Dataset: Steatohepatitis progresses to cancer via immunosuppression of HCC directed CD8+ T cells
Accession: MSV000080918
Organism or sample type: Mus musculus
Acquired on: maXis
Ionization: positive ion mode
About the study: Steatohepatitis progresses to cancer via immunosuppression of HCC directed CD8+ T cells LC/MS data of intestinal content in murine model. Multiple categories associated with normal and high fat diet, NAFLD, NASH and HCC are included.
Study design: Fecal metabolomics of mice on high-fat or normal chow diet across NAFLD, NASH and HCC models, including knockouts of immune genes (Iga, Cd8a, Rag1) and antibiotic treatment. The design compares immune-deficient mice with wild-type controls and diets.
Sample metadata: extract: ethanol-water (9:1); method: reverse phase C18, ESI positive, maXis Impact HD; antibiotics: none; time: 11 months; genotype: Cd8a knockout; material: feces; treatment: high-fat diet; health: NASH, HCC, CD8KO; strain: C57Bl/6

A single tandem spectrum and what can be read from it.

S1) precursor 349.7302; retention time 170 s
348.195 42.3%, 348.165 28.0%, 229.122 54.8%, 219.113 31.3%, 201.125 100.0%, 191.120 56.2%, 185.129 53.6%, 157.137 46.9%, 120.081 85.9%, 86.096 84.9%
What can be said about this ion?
Small ions: 120.081 C8H10N+, 86.096 C5H12N+. Often a marker: 120.081 (phenylalanine immonium), 86.096 (leucine or isoleucine immonium); isomers are possible.
